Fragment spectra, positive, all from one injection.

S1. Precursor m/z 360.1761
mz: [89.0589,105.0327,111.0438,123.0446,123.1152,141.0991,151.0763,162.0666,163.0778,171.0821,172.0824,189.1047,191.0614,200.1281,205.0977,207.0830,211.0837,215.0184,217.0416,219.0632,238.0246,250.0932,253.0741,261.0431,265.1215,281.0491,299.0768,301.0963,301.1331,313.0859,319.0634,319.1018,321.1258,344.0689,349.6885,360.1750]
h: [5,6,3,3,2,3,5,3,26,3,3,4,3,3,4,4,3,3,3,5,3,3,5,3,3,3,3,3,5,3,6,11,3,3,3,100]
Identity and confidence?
By mass alone: 123.0446 C7H7O2+, 89.0589 C4H9O2+. Commonly read as 89.0589 (polyethylene glycol unit), though other structures fit. tR 2.9 min.

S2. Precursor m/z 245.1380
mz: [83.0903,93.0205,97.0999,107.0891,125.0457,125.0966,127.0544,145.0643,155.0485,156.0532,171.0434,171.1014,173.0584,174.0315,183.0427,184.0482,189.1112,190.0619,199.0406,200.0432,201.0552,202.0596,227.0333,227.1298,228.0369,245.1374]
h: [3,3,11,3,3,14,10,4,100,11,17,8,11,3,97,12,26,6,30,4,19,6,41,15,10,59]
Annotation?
Ion formula probably C12H21O5+. A better scan would help confirm this. tR 2.9 min.

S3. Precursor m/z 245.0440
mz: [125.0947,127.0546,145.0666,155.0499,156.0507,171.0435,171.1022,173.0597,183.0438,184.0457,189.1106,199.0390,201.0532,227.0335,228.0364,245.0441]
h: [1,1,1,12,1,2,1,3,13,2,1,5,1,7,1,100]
assignment: [null,"C10H7+",null,"C11H7O+ (loss of C2H2O4)",null,"C11H7O2+ (loss of C2H2O3)",null,"C11H9O2+ (loss of C2O3)","C12H7O2+ (loss of CH2O3)",null,null,"C12H7O3+ (loss of CH2O2)","C12H9O3+ (loss of CO2)","C13H7O4+ (loss of H2O)",null,"C13H9O5+ (precursor)"]
What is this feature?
[M+H]+ of C13H8O5; probably Urolithin C, O=c1oc2cc(O)ccc2c2cc(O)c(O)cc12 or a near isomer. Likely class: Coumarins and derivatives. tR 2.9 min.
Structure candidates for C13H8O5 [M+H]+, most likely first: Urolithin C, O=c1oc2cc(O)ccc2c2cc(O)c(O)cc12 0.39; 4,9,10-trihydroxybenzo[c]chromen-6-one, O=c1oc2c(O)cccc2c2c(O)c(O)ccc12 0.05; none of these 0.56

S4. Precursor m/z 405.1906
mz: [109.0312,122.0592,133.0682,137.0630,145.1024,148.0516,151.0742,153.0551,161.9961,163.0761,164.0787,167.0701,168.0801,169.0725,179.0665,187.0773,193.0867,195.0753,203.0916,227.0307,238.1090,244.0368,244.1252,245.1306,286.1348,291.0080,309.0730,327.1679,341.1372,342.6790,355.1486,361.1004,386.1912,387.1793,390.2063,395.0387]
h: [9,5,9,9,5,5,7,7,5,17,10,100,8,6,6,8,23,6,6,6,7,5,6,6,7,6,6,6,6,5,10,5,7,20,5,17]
assignment: [null,null,null,null,null,null,"C9H11O2+","C8H9O3+",null,null,null,"C9H11O3+",null,null,null,null,"C11H13O3+",null,"C9H15O5+",null,null,null,null,null,null,null,null,null,"C20H21O5+ (loss of C2H8O2)",null,null,null,null,"C22H27O6+ (loss of H2O)",null,null]
Which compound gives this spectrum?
Likely formula C22H28O7 ([M+H]+, ion C22H29O7+). tR 2.9 min.

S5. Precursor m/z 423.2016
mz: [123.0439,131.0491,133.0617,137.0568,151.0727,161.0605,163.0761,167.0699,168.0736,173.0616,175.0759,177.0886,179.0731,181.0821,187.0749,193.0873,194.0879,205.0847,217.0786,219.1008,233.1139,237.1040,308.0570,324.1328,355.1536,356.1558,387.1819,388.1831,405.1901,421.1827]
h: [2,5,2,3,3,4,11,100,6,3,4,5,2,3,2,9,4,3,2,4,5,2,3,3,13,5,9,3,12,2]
assignment: [null,"C9H7O+",null,null,null,null,"C10H11O2+","C9H11O3+",null,null,null,null,null,null,null,null,null,null,null,null,null,null,null,null,"C21H23O5+ (loss of CH8O3)",null,"C22H27O6+ (loss of 2 H2O)",null,"C22H29O7+ (loss of H2O)",null]
Annotation?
[M+H]+ of C22H30O8; best candidate, uncertain: 5,5'-Dimethoxysecoisolariciresinol, COc1cc(CC(CO)C(CO)Cc2cc(OC)c(O)c(OC)c2)cc(OC)c1O. tR 2.9 min.
Structure candidates for C22H30O8 [M+H]+, most likely first: 5,5'-Dimethoxysecoisolariciresinol, COc1cc(CC(CO)C(CO)Cc2cc(OC)c(O)c(OC)c2)cc(OC)c1O 0.56; none of these 0.44

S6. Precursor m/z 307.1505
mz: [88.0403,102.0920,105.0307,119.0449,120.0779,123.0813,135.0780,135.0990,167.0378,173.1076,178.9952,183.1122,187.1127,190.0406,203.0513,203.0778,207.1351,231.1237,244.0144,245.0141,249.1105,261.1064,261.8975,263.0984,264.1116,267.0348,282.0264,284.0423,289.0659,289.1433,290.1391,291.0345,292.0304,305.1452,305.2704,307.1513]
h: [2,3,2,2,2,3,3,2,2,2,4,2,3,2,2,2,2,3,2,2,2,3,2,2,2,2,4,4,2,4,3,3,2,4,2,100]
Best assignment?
Ion formula probably C15H24NaO5+. A better scan would help confirm this. tR 2.9 min.

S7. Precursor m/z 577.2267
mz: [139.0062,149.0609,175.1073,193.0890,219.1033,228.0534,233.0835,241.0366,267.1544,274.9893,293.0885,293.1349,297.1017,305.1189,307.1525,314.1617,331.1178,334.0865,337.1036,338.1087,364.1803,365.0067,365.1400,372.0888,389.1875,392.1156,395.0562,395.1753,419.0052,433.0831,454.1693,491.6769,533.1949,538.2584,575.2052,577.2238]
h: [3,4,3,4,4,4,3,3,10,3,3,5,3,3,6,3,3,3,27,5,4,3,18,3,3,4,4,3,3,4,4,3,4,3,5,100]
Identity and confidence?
Ion formula probably C27H38NaO12+. A better scan would help confirm this. tR 2.9 min.

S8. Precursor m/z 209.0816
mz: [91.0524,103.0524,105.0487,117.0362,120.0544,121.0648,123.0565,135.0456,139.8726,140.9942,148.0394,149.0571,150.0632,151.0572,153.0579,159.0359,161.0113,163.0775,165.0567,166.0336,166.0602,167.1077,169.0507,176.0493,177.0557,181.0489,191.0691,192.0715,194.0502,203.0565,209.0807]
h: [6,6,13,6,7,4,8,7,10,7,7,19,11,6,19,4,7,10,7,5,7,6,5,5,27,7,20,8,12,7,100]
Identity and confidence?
Ion formula probably C11H13O4+. tR 2.9 min.

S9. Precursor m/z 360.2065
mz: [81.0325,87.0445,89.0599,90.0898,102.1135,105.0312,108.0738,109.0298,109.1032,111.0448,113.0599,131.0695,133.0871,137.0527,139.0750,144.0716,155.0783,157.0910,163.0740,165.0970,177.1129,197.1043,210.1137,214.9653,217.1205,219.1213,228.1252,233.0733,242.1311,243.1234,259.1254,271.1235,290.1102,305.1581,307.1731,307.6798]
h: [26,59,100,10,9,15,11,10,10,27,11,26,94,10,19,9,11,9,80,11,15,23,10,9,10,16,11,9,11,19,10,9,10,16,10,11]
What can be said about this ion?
By mass alone: 113.0599 C6H9O2+, 111.0448 C6H7O2+, 89.0599 C4H9O2+, 87.0445 C4H7O2+. Commonly read as 89.0599 (polyethylene glycol unit), though other structures fit. tR 2.9 min.

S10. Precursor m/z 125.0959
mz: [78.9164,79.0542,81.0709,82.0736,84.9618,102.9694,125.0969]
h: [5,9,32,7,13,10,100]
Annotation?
Likely formula C8H12O ([M+H]+, ion C8H13O+). tR 3.0 min.

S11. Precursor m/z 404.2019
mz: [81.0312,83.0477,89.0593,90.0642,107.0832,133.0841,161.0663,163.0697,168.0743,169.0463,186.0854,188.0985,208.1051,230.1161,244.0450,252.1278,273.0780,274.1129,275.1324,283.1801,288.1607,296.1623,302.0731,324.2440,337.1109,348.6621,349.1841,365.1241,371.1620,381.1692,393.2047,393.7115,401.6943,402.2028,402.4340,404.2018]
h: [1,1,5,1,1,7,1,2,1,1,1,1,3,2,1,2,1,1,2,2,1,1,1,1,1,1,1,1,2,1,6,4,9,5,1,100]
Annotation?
Precursor loses SO3 to 324.2440. By mass alone: 89.0593 C4H9O2+. Commonly read as 89.0593 (polyethylene glycol unit), though other structures fit. tR 3.0 min.

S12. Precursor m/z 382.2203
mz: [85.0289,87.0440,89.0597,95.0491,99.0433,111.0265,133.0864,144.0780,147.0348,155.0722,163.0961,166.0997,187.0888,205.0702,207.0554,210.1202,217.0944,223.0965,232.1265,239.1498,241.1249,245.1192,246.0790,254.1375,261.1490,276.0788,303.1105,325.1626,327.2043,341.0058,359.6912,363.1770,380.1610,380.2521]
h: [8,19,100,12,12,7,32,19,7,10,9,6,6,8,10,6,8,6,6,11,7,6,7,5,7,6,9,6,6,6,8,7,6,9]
assignment: ["C4H5O2+","C4H7O2+","C4H9O2+","C6H7O+","C5H7O2+",null,"C6H13O3+",null,null,null,"C7H15O4+",null,null,"C8H13O6+",null,null,null,"C12H15O4+",null,"C10H23O6+",null,null,null,"C13H20NO4+","C16H21O3+",null,null,"C17H25O6+ (loss of C3H7N)",null,null,null,null,null,null]
Best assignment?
Ion formula probably C20H32NO6+. A better scan would help confirm this. tR 3.0 min.

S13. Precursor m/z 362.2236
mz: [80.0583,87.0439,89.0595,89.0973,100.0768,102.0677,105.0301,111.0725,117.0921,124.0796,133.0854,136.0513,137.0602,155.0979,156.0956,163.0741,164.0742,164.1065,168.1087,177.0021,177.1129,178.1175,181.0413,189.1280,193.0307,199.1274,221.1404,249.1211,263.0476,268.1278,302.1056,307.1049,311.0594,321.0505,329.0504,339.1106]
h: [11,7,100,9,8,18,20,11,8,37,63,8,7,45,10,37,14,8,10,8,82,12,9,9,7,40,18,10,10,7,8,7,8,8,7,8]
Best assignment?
By mass alone: 137.0602 C8H9O2+, 89.0595 C4H9O2+, 87.0439 C4H7O2+. Commonly read as 89.0595 (polyethylene glycol unit), though other structures fit. tR 3.0 min.

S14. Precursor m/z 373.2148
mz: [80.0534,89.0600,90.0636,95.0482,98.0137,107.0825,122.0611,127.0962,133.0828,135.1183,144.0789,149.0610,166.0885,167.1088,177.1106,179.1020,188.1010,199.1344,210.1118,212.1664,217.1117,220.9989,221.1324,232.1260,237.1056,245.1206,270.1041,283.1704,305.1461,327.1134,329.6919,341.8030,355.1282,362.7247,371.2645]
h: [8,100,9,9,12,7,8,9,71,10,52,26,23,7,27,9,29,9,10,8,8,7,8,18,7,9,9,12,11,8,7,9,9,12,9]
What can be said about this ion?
Likely magnesium adduct ion: MgC11H33N4O8+. tR 3.0 min.

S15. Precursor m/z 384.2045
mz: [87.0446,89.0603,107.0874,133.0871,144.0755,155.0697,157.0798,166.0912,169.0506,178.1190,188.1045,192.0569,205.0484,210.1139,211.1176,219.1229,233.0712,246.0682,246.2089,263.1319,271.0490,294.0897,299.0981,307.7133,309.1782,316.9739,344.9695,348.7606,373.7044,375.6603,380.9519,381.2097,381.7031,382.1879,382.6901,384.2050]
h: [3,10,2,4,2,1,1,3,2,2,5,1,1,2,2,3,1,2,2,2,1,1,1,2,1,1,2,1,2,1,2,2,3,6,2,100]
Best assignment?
By mass alone: 89.0603 C4H9O2+, 87.0446 C4H7O2+. Commonly read as 89.0603 (polyethylene glycol unit), though other structures fit. tR 3.0 min.

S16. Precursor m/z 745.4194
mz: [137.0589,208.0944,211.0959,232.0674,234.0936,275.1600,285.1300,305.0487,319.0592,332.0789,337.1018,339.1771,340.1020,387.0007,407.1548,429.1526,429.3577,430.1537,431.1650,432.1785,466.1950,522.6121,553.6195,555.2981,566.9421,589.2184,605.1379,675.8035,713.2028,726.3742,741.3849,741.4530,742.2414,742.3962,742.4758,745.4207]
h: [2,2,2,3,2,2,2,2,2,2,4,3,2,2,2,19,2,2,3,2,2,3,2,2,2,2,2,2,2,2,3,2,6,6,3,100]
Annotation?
Ion formula probably C32H66NaO17+. Another ion of the same compound would help confirm this. tR 3.0 min.

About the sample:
Sample origin: Homo sapiens
Acquired on: maXis
Material: feces
Study: Danone fermentation study
